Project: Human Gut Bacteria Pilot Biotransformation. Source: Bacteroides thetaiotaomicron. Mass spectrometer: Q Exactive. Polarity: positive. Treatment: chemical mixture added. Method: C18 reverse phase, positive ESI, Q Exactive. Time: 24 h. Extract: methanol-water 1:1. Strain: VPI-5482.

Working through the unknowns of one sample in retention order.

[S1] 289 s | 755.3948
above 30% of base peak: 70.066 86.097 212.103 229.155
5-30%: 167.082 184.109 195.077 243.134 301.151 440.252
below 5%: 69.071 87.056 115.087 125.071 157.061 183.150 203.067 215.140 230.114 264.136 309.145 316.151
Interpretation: Likely formula C33H54N8O12 ([M+H]+, ion C33H55N8O12+).
Fragment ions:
- 70.066: C4H8N+
- 86.097: C5H12N+
- 167.082: C8H11N2O2+
- 183.150: C10H19N2O+
- 184.109: C8H14N3O2+
- 195.077: C9H11N2O3+
- 212.103: C9H14N3O3+
- 229.155: C11H21N2O3+
- 243.134: C11H19N2O4+

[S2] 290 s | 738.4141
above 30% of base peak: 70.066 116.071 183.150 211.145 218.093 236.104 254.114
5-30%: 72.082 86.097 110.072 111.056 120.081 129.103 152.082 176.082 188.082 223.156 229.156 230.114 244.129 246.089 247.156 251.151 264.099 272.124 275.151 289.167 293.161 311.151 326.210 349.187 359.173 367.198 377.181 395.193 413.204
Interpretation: Fragments with one fitting formula: 152.082 C7H10N3O+, 129.103 C6H13N2O+, 120.081 C8H10N+, 116.071 C5H10NO2+, 111.056 C5H7N2O+, 110.072 C5H8N3+, 86.097 C5H12N+, 72.082 C4H10N+, 70.066 C4H8N+. Often a marker: 110.072 (histidine immonium), 86.097 (leucine or isoleucine immonium), 70.066 (proline immonium); isomers are possible.

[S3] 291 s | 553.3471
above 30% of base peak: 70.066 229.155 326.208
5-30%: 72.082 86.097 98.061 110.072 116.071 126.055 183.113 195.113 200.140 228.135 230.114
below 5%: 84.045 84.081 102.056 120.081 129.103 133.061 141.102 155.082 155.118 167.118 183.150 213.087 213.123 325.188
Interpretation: Fragments with one fitting formula: 126.055 C6H8NO2+, 116.071 C5H10NO2+, 110.072 C5H8N3+, 98.061 C5H8NO+, 86.097 C5H12N+, 72.082 C4H10N+, 70.066 C4H8N+. Often a marker: 86.097 (leucine or isoleucine immonium), 70.066 (proline immonium); isomers are possible.
